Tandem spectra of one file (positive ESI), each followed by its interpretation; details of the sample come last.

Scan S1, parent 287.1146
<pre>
86.0966   0.02
107.0858   0.02 (C8H11+)
125.0712   0.02 (C6H9N2O+)
160.0762   0.03 (C10H10NO+)
172.0871   0.09 (C10H10N3+)
173.1078   0.09 (C11H13N2+)
195.1134   0.09
196.0763   0.14 (C13H10NO+)
198.1030   0.02 (C12H12N3+)
200.0825   0.02 (C11H10N3O+)
216.0771   0.04 (C11H10N3O2+)
216.1134   0.03 (C12H14N3O+)
226.0869   0.05
233.1539   0.02
241.0975   0.02
243.0878   0.28 (C12H11N4O2+)
244.0909   0.03
244.1082   0.13 (C13H14N3O2+)
269.1037   0.02 (C14H13N4O2+)
269.1748   0.05
270.0758   0.03
287.1141   1.00 (C14H15N4O3+ precursor)
</pre>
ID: [M+H]+ of C14H14N4O3, probably 10-(2-hydroxyethyl)-7,8-dimethylbenzo[g]pteridine-2,4-dione, Cc1cc2nc3c(=O)[nH]c(=O)nc-3n(CCO)c2cc1C. RT 2.6 min.
Structure candidates for C14H14N4O3 [M+H]+, most likely first: 10-(2-hydroxyethyl)-7,8-dimethylbenzo[g]pteridine-2,4-dione, Cc1cc2nc3c(=O)[nH]c(=O)nc-3n(CCO)c2cc1C (70%); other (30%)

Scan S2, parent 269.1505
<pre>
81.0338   0.26 (C5H5O+)
81.0701   0.25 (C6H9+)
93.0700   0.24 (C7H9+)
95.0857   0.38 (C7H11+)
105.0701   0.25 (C8H9+)
107.0858   0.41 (C8H11+)
109.1014   0.30 (C8H13+)
119.0860   0.26 (C9H11+)
133.1016   0.35 (C10H13+)
135.0807   0.36 (C9H11O+)
151.1120   0.38 (C10H15O+)
164.0708   0.34 (C9H10NO2+)
179.1070   0.30 (C11H15O2+)
182.0814   0.32 (C9H12NO3+)
187.1487   0.27
191.1433   0.38
208.0765   0.32
210.0917   1.00
215.1430   0.32
224.0918   0.36 (C11H14NO4+)
233.1538   0.51
251.1640   0.37
</pre>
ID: Best ion formula, uncertain: C13H21N2O4+. A better scan would help confirm this. RT 2.3 min.

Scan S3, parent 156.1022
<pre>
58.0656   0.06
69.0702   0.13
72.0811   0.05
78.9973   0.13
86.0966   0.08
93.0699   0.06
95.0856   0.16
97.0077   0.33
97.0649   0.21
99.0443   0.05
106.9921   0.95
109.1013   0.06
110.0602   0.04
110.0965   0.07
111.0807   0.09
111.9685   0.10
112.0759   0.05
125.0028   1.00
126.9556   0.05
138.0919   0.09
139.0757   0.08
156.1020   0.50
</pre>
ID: The ion is C8H14NO2+. Some main peaks are unassigned, so the spectrum may be mixed. RT 2.2 min.

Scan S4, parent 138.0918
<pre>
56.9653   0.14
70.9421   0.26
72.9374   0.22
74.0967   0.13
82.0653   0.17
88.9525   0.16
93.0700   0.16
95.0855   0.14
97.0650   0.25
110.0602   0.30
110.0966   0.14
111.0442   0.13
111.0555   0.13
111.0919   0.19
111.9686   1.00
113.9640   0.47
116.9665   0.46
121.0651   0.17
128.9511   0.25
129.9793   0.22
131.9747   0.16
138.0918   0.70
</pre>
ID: Best ion formula, uncertain: C8H12NO+. A better scan would help confirm this. Some main peaks are unassigned, so the spectrum may be mixed. RT 2.3 min.

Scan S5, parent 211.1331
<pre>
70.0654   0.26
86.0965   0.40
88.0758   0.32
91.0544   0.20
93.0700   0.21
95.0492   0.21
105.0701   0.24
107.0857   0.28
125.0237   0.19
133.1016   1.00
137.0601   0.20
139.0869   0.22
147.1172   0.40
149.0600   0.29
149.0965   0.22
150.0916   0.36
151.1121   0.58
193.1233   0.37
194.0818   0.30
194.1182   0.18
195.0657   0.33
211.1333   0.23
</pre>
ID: Losses from the precursor: H2O to 193.1233, C2H4O2 to 151.1121, CH2O2 + H2O to 147.1172. Small ions: 151.1121 C10H15O+, 150.0916 C9H12NO+, 149.0965 C10H13O+, 147.1172 C11H15+, 139.0869 C7H11N2O+, 137.0601 C8H9O2+, 133.1016 C10H13+, 125.0237 C6H5O3+, 107.0857 C8H11+, 105.0701 C8H9+, 95.0492 C6H7O+, 93.0700 C7H9+, 91.0544 C7H7+, 88.0758 C4H10NO+, 86.0965 C5H12N+. Possible markers: 91.0544 (benzyl or tropylium), 86.0965 (leucine or isoleucine immonium). RT 2.3 min.

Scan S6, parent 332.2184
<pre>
60.0448   0.06 (C2H6NO+)
72.0811   0.01
86.0965   0.31 (C5H12N+)
87.0554   0.08 (C3H7N2O+)
87.0999   0.02
105.0660   0.03
128.1073   0.06 (C7H14NO+)
132.1022   0.03
169.1013   0.02
173.1287   1.00 (C8H17N2O2+)
174.1320   0.08
195.1177   0.02
201.1239   0.21 (C9H17N2O3+)
202.1275   0.02
211.1118   0.02
223.1693   0.03
226.0863   0.02
235.1693   0.05
237.1278   0.02
253.1799   0.02
269.0924   0.02
270.0760   0.01
</pre>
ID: Tentatively Ser-Ile-Leu, CCC(C)C(NC(=O)C(N)CO)C(=O)NC(CC(C)C)C(=O)O or a related isomer (C15H29N3O5, [M+H]+). RT 2.5 min.
Structure candidates for C15H29N3O5 [M+H]+, most likely first: Ser-Ile-Ile, CCC(C)C(NC(=O)C(NC(=O)C(N)CO)C(C)CC)C(=O)O (16%); Ser-Ile-Leu, CCC(C)C(NC(=O)C(N)CO)C(=O)NC(CC(C)C)C(=O)O (10%); Ser-Leu-Leu, CC(C)CC(NC(=O)C(CC(C)C)NC(=O)C(N)CO)C(=O)O (4%); Ser-Leu-Ile, CCC(C)C(NC(=O)C(CC(C)C)NC(=O)C(N)CO)C(=O)O (4%); other (66%)

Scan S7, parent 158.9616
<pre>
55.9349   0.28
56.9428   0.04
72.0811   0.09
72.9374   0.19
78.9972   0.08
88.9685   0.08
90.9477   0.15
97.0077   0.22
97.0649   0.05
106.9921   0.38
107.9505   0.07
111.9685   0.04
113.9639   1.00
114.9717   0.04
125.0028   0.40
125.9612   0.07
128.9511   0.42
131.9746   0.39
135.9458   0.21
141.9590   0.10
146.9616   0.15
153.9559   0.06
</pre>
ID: Likely inorganic or metal-containing ion. RT 2.2 min.

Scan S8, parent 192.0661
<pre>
91.0543   0.01
105.0700   0.01
128.0197   0.03
131.0859   0.01
133.1015   0.10
146.0603   1.00 (C9H8NO+)
147.0636   0.10
147.1171   0.04
170.9736   0.02
174.0553   0.08 (C10H8NO2+)
175.0590   0.01
175.1119   0.01
192.0661   0.02 (C10H10NO3+ precursor)
</pre>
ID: Tentatively 5-hydroxyindole-3-acetic acid, O=C(O)Cc1c[nH]c2ccc(O)cc12 (C10H9NO3, [M+H]+). Class: Indoles and derivatives. RT 2.5 min.
Structure candidates for C10H9NO3 [M+H]+, most likely first: 5-hydroxyindole-3-acetic acid, O=C(O)Cc1c[nH]c2ccc(O)cc12 (56%); (2-oxo-2,3-dihydro-1H-indol-3-yl)acetic acid, O=C(O)CC1C(O)=Nc2ccccc21 (7%); other (37%)

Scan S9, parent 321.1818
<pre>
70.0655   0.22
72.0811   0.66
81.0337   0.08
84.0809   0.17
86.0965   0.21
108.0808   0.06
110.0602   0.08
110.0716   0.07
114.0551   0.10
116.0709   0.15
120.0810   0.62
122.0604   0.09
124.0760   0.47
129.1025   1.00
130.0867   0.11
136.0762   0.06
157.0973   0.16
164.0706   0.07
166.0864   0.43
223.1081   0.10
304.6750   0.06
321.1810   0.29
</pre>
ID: Candidate ion formulas, none certain: C17H25N2O4+, score 0.18. Small ions: 157.0973 C7H13N2O2+, 136.0762 C8H10NO+, 130.0867 C6H12NO2+, 129.1025 C6H13N2O+, 124.0760 C7H10NO+, 122.0604 C7H8NO+, 120.0810 C8H10N+, 116.0709 C5H10NO2+, 114.0551 C5H8NO2+, 110.0716 C5H8N3+, 110.0602 C6H8NO+, 108.0808 C7H10N+, 86.0965 C5H12N+, 84.0809 C5H10N+, 81.0337 C5H5O+, 72.0811 C4H10N+, 70.0655 C4H8N+. Possible markers: 120.0810 (phenylalanine immonium), 86.0965 (leucine or isoleucine immonium), 84.0809 (lysine or pipecolate immonium). RT 2.4 min.

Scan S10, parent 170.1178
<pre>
67.0546   0.15 (C5H7+)
69.0703   0.18 (C5H9+)
72.0811   0.15 (C4H10N+)
83.0857   0.20 (C6H11+)
85.0649   0.19 (C5H9O+)
89.0710   0.17
93.0700   0.22 (C7H9+)
95.0856   0.36 (C7H11+)
100.1122   0.97 (C6H14N+)
107.0857   0.20 (C8H11+)
109.0650   0.16 (C7H9O+)
110.0602   0.39 (C6H8NO+)
110.0966   0.43 (C7H12N+)
111.0806   0.34 (C7H11O+)
113.1075   0.19
125.0964   0.37 (C8H13O+)
127.1121   0.15 (C8H15O+)
138.0917   1.00 (C8H12NO+)
140.1074   0.31 (C8H14NO+)
142.1468   0.84
148.9772   0.20
170.1178   0.57 (C9H16NO2+ precursor)
</pre>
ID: C9H16NO2+; most likely C9H15NO2 as [M+H]+. No structure assigned. RT 2.5 min.

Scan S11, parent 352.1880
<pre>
72.0811   0.32 (C4H10N+)
84.0808   0.14 (C5H10N+)
86.0965   0.22 (C5H12N+)
114.0916   0.11 (C6H12NO+)
120.0811   0.25 (C8H10N+)
136.0761   0.47 (C8H10NO+)
142.9388   0.19
159.1128   1.00 (C7H15N2O2+)
166.0865   0.10 (C9H12NO2+)
169.1015   0.16 (C13H13+)
171.1169   0.13 (C13H15+)
185.1328   0.11 (C14H17+)
187.1118   0.18 (C13H15O+)
193.0977   0.43 (C10H13N2O2+)
195.1176   0.14 (C15H15+)
207.1135   0.13 (C11H15N2O2+)
213.1277   0.13 (C15H17O+)
221.1325   0.12
229.1588   0.18 (C16H21O+)
239.1366   0.13
281.1537   0.13 (C17H19N3O+•)
299.1644   0.14
</pre>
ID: Best ion formula, uncertain: C17H26N3O5+. A better scan would help confirm this. RT 2.4 min.
Structure candidates for C17H25N3O5 [M+H]+, most likely first: Gly-Tyr-Ile, CCC(C)C(NC(=O)C(Cc1ccc(O)cc1)NC(=O)CN)C(=O)O (6%); Gly-Tyr-Leu, CC(C)CC(NC(=O)C(Cc1ccc(O)cc1)NC(=O)CN)C(=O)O (5%); other (89%)

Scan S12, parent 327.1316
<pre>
70.0654   0.32 (C4H8N+)
72.0811   0.13 (C4H10N+)
81.0337   0.08 (C5H5O+)
84.0810   0.06 (C5H10N+)
86.0967   0.20 (C5H12N+)
87.0443   0.04 (C4H7O2+)
89.0599   0.04
96.0446   0.09 (C5H6NO+)
105.0701   0.04 (C8H9+)
112.1122   0.10 (C7H14N+)
116.0710   0.06 (C5H10NO2+)
120.0810   0.04 (C8H10N+)
136.0766   0.04 (C8H10NO+)
168.0657   0.04 (C8H10NO3+)
168.1017   0.05 (C9H14NO2+)
169.1336   0.09 (C9H17N2O+)
183.1494   0.05
197.1288   0.06 (C10H17N2O2+)
215.1391   0.07
257.1057   0.05
275.0920   0.04
327.1314   1.00 (C16H20N2NaO4+ precursor)
</pre>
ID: Best ion formula, uncertain: C16H20N2NaO4+. Another ion of the same compound would help confirm this. RT 2.6 min.

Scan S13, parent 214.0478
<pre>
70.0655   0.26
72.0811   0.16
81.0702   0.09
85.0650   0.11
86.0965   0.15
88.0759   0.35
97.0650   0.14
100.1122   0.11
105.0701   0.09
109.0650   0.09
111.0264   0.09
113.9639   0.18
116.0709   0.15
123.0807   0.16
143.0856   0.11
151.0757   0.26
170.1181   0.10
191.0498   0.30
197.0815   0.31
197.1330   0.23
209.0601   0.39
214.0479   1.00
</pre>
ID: Best ion formula, uncertain: C10H9NNaO3+. Another ion of the same compound would help confirm this. Some main peaks are unassigned, so the spectrum may be mixed. RT 2.4 min.

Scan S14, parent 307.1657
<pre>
70.0655   0.41 (C4H8N+)
72.0812   0.10 (C4H10N+)
81.0336   0.12 (C5H5O+)
84.0810   0.11 (C5H10N+)
86.0966   0.20 (C5H12N+)
96.0444   0.49 (C5H6NO+)
97.0650   0.09 (C6H9O+)
101.0234   0.08 (C4H5O3+)
114.0552   0.14 (C5H8NO2+)
116.0709   0.53 (C5H10NO2+)
120.0810   0.08 (C8H10N+)
139.0393   0.20 (C7H7O3+)
142.0502   0.10 (C6H8NO3+)
144.1020   0.08 (C7H14NO2+)
151.0393   0.11 (C8H7O3+)
165.0551   0.12 (C9H9O3+)
166.1229   0.08 (C10H16NO+)
181.0500   0.21 (C9H9O4+)
247.0598   0.18
247.0962   0.10 (C14H15O4+)
289.1073   0.10
307.1652   1.00 (C16H23N2O4+ precursor)
</pre>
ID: Best ion formula, uncertain: C16H23N2O4+. A better scan would help confirm this. RT 2.3 min.

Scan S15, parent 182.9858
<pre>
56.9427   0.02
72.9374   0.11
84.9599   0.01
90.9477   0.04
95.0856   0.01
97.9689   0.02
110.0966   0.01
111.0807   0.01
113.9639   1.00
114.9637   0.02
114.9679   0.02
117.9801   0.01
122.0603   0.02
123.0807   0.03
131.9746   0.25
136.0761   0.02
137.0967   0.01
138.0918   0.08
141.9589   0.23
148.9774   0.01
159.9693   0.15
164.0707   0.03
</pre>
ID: Likely inorganic or metal-containing ion. RT 2.3 min.

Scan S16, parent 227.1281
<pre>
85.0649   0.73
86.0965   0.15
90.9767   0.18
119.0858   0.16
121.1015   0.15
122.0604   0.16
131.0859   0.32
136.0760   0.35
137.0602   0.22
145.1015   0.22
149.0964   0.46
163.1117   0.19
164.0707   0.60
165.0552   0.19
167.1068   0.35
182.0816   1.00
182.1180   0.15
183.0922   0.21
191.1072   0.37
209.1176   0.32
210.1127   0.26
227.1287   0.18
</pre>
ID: Losses from the precursor: H2O to 209.1176, 2 H2O to 191.1072, C2H4O2 to 167.1068, CH2O2 + H2O to 163.1117. Small ions: 163.1117 C11H15O+, 149.0964 C10H13O+, 137.0602 C8H9O2+, 121.1015 C9H13+, 119.0858 C9H11+, 86.0965 C5H12N+, 85.0649 C5H9O+. Possible markers: 86.0965 (leucine or isoleucine immonium). RT 2.3 min.

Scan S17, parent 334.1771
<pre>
70.0655   1.00 (C4H8N+)
72.0811   0.09 (C4H10N+)
81.0337   0.29 (C5H5O+)
84.0809   0.10 (C5H10N+)
86.0966   0.46 (C5H12N+)
116.0708   0.07 (C5H10NO2+)
120.0810   0.29 (C8H10N+)
136.0762   0.06 (C8H10NO+)
141.1028   0.42 (C7H13N2O+)
150.0586   0.07
157.1337   0.20 (C8H17N2O+)
169.0973   0.32 (C8H13N2O2+)
185.1284   0.08 (C9H17N2O2+)
187.1082   0.09 (C8H15N2O3+)
233.1648   0.09 (C14H21N2O+)
263.1390   0.53 (C14H19N2O3+)
264.1427   0.09
289.1179   0.06 (C15H17N2O4+)
289.2026   0.35
316.1183   0.08
316.1551   0.06
334.1769   0.20 (C17H24N3O4+ precursor)
</pre>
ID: Best ion formula, uncertain: C17H24N3O4+. RT 2.3 min.

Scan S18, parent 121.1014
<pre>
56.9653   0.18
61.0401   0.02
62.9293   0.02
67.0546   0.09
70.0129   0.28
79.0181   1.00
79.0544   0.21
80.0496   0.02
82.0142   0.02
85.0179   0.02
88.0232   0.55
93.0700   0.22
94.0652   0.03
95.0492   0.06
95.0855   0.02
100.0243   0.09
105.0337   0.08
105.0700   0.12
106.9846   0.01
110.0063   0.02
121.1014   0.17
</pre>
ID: The ion is C9H13+. A better scan would help confirm this. Some main peaks are unassigned, so the spectrum may be mixed. RT 2.6 min.

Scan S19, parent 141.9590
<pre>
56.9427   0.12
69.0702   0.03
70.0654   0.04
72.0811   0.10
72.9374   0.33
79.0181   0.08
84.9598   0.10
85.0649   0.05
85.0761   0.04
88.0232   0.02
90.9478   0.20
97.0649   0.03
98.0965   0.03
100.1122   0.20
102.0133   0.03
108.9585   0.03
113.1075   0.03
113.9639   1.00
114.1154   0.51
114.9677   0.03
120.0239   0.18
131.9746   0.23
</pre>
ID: Likely inorganic or metal-containing ion. RT 2.5 min.

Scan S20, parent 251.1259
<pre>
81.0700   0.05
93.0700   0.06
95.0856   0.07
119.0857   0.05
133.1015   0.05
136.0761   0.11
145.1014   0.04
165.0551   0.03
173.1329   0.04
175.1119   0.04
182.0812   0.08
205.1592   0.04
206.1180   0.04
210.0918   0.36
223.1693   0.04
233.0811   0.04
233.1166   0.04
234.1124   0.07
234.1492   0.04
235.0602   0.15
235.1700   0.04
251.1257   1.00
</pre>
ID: The ion is C12H20NaO4+. Another ion of the same compound would help confirm this. RT 2.6 min.

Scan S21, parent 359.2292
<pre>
70.0655   0.31 (C4H8N+)
72.0811   0.07 (C4H10N+)
81.0337   0.04 (C5H5O+)
86.0966   1.00 (C5H12N+)
87.1000   0.04
116.0709   0.07 (C5H10NO2+)
120.0810   0.10 (C8H10N+)
132.1024   0.09 (C6H14NO2+)
141.1028   0.07 (C7H13N2O+)
155.1181   0.19 (C8H15N2O+)
157.1338   0.08 (C8H17N2O+)
183.1133   0.21 (C9H15N2O2+)
188.0712   0.06 (C11H10NO2+)
200.1400   0.56 (C9H18N3O2+)
201.1239   0.15 (C9H17N2O3+)
201.1442   0.07
213.1236   0.11 (C10H17N2O3+)
217.1340   0.09 (C13H17N2O+)
228.1344   0.12 (C10H18N3O3+)
229.1183   0.06 (C10H17N2O4+)
229.1549   0.04 (C11H21N2O3+)
245.1280   0.06 (C14H17N2O2+)
</pre>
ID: Tentatively Asn-Leu-Ile, CCC(C)C(NC(=O)C(CC(C)C)NC(=O)C(N)CC(N)=O)C(=O)O or a related isomer (C16H30N4O5, [M+H]+). RT 2.6 min.

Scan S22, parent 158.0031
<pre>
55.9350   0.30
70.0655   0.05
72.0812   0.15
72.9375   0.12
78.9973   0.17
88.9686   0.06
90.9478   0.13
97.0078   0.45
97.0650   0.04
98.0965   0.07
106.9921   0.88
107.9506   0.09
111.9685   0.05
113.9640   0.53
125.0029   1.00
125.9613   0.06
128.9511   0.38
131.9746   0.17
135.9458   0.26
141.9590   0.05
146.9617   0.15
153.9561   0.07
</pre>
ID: Likely iron adduct ion: FeC5H10O2+. A better scan would help confirm this. RT 2.6 min.

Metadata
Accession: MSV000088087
